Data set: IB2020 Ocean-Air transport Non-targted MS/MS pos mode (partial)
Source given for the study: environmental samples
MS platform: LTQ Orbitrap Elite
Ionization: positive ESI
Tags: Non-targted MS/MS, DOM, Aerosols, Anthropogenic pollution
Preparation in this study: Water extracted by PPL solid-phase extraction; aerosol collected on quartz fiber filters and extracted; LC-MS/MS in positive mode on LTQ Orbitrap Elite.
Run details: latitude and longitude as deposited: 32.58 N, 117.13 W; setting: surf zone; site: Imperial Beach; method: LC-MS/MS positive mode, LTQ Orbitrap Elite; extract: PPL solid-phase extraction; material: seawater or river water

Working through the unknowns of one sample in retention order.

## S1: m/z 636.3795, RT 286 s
20-100%: 89.0591 [C4H9O2+ (piece *CCOCCO)], 117.0540 [C5H9O3+], 133.0853 [C6H13O3+ (piece *CCOCCOCCO)] | 5-20%: 59.0487 [C3H7O+], 87.0435 [C4H7O2+], 161.0801 [C7H13O4+], 177.1114 [C8H17O4+ (piece *CCOCCOCCOCCO)] | 0-5%: 73.0280, 73.0643, 103.0378, 107.0697, 113.0591, 130.0851, 131.0697, 175.0948, 184.0719, 618.2332
Call: [M+NH4]+ of C27H54O15, probably COC(=O)COCCOCCOCCOCCOCCOCCOCCOCCOCCOCCOCCOCCO. Likely class: Carboxylic acids and derivatives. Confidence 0.74.
Ranked candidates for C27H54O15 [M+NH4]+: COC(=O)COCCOCCOCCOCCOCCOCCOCCOCCOCCOCCOCCOCCO: 0.74 | O=C(O)CCOCCOCCOCCOCCOCCOCCOCCOCCOCCOCCOCCOCCO: 0.06 | not listed: 0.20

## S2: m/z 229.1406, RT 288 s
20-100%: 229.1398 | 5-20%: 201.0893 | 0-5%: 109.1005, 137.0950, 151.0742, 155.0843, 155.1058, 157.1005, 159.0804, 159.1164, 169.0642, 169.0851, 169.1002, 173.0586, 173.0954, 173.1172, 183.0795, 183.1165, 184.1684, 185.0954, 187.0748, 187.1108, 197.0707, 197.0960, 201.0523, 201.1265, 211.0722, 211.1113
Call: The ion is C10H22NaO4+. This ion alone may not settle the call.

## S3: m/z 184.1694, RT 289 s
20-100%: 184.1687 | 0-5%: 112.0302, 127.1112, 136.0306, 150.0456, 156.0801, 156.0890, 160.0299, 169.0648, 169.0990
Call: Tentative composition C11H22NO+.

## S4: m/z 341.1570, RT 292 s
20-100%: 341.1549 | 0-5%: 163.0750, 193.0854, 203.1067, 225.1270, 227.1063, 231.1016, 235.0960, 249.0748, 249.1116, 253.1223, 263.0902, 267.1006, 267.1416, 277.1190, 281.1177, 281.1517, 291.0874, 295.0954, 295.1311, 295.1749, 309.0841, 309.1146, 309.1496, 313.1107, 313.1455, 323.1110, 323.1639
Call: Tentative composition C15H26NaO7+. This ion alone may not settle the call.

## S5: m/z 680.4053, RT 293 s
20-100%: 89.0591 [C4H9O2+], 117.0540 [C5H9O3+], 133.0852 [C6H13O3+] | 5-20%: 59.0486 [C3H7O+], 87.0435 [C4H7O2+], 161.0802 [C7H13O4+], 177.1119 [C8H17O4+] | 0-5%: 107.0692, 113.0589, 131.0697, 175.0957, 184.0721
Call: [M+NH4]+ of C29H58O16; best candidate, uncertain: COC(=O)COCCOCCOCCOCCOCCOCCOCCOCCOCCOCCOCCOCCOCCO. Likely class: Carboxylic acids and derivatives. Confidence 0.69.
Ranked candidates for C29H58O16 [M+NH4]+: COC(=O)COCCOCCOCCOCCOCCOCCOCCOCCOCCOCCOCCOCCOCCO: 0.69 | O=C(O)CCOCCOCCOCCOCCOCCOCCOCCOCCOCCOCCOCCOCCOCCO: 0.03 | not listed: 0.28

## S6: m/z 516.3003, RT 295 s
20-100%: 117.0539 [C5H9O3+] | 5-20%: 118.0572, 161.0802 [C7H13O4+] | 0-5%: 62.0306, 77.9308, 92.1289, 114.1009, 116.9658, 131.1287, 154.9937, 173.8035, 210.7953, 359.1456, 433.9341
Call: Likely formula C22H42O12 ([M+NH4]+, ion C22H46NO12+). Likely class: Carboxylic acids and derivatives. This scan alone may not settle the call. Confidence 0.84.
Ranked candidates for C22H42O12 [M+NH4]+: CCOC(=O)CCOCCOCCOCCOCCOCCOCCOCCOCC(=O)OC: 0.42 | not listed: 0.58

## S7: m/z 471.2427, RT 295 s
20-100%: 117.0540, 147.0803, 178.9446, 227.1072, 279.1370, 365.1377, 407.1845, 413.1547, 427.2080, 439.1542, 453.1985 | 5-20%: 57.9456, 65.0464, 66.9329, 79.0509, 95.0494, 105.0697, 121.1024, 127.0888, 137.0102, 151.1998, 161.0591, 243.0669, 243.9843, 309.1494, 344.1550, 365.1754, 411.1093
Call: Tentative composition C20H39O12+. This scan alone may not settle the call.

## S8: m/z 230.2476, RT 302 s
20-100%: 230.2471 [C14H32NO+ precursor] | 5-20%: 212.2367 [C14H30N+ loss of H2O] | 0-5%: 202.0841, 202.1224, 215.0847
Call: Likely formula C14H31NO ([M+H]+, ion C14H32NO+). Confidence 0.85.
Ranked candidates for C14H31NO [M+H]+: 14-aminotetradecan-1-ol, NCCCCCCCCCCCCCCO: 0.28 | 12-(dimethylamino)dodecan-6-ol, CCCCCC(O)CCCCCCN(C)C: 0.08 | not listed: 0.64

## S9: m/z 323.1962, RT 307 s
20-100%: 126.0909 [C7H12NO+ loss of C10H15NO3], 166.0857 [C9H12NO2+ loss of C8H15NO2], 291.1693 [C16H23N2O3+ loss of CH4O] | 5-20%: 83.0850 [C6H11+], 198.1118 [C10H16NO3+ loss of C7H11NO], 323.1947 [C17H27N2O4+ precursor] | 0-5%: 131.0698, 159.1165, 175.0747, 189.0900, 203.0697, 203.1056, 217.0843, 217.1220, 227.1064, 231.0980, 231.1360, 245.0798, 245.1159, 249.1077, 259.1303, 263.0862, 263.1241, 277.1404, 287.1248, 291.0959, 295.1335, 305.1396
Call: The ion is C17H27N2O4+. This scan alone may not settle the call. Confidence 0.94.

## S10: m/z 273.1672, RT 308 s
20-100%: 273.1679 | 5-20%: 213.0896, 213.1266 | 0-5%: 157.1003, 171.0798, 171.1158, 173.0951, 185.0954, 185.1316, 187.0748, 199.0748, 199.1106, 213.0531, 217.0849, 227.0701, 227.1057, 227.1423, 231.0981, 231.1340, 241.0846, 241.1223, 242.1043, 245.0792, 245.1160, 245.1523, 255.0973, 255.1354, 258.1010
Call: By mass alone: 171.1158 C13H15+, 157.1003 C12H13+. No confident formula. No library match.

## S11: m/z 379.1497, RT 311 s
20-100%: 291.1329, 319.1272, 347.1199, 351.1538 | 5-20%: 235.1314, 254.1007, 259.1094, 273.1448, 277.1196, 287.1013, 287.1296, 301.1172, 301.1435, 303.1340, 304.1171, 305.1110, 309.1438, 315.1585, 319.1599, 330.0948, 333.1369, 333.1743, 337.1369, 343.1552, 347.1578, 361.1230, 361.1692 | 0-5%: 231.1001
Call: Losses from the precursor: CO to 351.1538, C2H4O2 to 319.1272. Candidate ion formulas, none certain: C18H23N2O7+ 0.45. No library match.

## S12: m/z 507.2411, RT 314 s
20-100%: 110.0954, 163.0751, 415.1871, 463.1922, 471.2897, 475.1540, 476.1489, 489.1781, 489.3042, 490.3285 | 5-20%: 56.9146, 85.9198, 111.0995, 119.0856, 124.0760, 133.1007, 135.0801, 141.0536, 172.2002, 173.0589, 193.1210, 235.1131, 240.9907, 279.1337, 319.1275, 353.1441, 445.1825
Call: The ion is C21H40NaO12+. This ion alone may not settle the call.

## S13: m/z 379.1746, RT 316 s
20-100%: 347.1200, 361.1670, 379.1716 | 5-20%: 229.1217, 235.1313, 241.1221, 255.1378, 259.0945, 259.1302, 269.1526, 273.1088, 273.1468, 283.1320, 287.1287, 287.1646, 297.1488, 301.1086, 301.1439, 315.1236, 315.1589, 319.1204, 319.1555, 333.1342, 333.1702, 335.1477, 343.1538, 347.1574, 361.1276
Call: The ion is C20H27O7+. This scan alone may not settle the call.

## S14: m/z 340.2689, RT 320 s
20-100%: 89.0591 [C4H9O2+], 90.0544, 126.0906, 131.0696 [C6H11O3+], 133.0854 [C6H13O3+], 145.0852 [C7H13O3+ loss of C9H25NO3], 145.1216 [C8H17O2+ loss of C8H21NO4], 186.1846 [C11H24NO+ loss of C5H14O5], 248.0901, 248.1257, 251.2009, 276.0846, 280.1170, 295.2103 [C14H31O6+ loss of C2H7N], 308.1112, 308.1469, 322.1679, 322.2419, 322.3066 | 5-20%: 73.0643 [C4H9O+], 83.0850 [C6H11+], 95.0847 [C7H11+], 124.0748, 177.1111 [C8H17O4+ loss of C8H21NO2], 212.1269, 239.1465, 280.1571, 290.1371
Call: The ion is C16H38NO6+. Likely class: Organooxygen compounds. This scan alone may not settle the call. Confidence 0.97.

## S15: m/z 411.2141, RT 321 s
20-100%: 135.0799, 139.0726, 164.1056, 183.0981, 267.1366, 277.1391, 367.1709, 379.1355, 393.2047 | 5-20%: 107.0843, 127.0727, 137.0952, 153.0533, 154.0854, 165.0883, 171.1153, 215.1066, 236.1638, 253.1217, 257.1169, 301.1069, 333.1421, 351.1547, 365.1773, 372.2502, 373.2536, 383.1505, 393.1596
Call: By mass alone: 154.0854 C8H12NO2+, 137.0952 C9H13O+, 135.0799 C9H11O+. Candidate ion formulas, none certain: C23H32NaO5+ 0.10. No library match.

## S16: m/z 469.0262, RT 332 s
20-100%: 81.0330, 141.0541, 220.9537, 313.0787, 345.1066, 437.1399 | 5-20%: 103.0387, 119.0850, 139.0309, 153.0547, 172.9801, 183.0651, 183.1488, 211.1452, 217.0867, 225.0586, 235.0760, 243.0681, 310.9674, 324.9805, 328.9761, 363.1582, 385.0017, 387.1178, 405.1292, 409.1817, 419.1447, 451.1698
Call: By mass alone: 141.0541 C7H9O3+, 119.0850 C9H11+, 103.0387 C4H7O3+, 81.0330 C5H5O+. No confident formula. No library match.

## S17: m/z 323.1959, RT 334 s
20-100%: 126.0906 [C7H12NO+ loss of C10H15NO3], 131.0695 [C6H11O3+ loss of C11H16N2O], 166.0855 [C9H12NO2+ loss of C8H15NO2], 203.1058 [C13H15O2+ loss of C4H12N2O2], 217.1207 [C14H17O2+ loss of C3H10N2O2], 235.1311 [C14H19O3+ loss of C3H8N2O], 245.1156 [C15H17O3+ loss of C2H10N2O], 259.1308 [C16H19O3+ loss of CH8N2O], 263.1238, 277.1392, 291.1692 [C16H23N2O3+ loss of CH4O], 305.1382 | 5-20%: 73.0641 [C4H9O+], 189.0905 [C12H13O2+ loss of C5H14N2O2], 203.0694, 217.0849, 221.1151, 231.0998 [C14H15O3+ loss of C3H12N2O], 231.1359, 235.0944 [C13H15O4+ loss of C4H12N2], 249.1080, 263.0850, 273.1086, 287.1240, 287.1650, 291.1233, 295.1313, 305.1747
Call: Tentative composition C17H27N2O4+. Confidence 0.59.

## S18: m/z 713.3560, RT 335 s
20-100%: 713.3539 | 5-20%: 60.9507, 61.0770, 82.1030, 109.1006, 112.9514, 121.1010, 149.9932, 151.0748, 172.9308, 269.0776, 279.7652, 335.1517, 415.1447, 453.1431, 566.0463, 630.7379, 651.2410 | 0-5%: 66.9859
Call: The ion is C30H58NaO17+. This ion alone may not settle the call.

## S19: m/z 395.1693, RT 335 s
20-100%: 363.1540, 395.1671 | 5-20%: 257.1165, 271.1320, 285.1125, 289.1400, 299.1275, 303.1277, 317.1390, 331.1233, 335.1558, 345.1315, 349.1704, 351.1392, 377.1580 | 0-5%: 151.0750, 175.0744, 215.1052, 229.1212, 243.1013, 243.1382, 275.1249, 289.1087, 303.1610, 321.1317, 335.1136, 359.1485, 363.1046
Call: Likely formula C20H26O8 ([M+H]+, ion C20H27O8+).
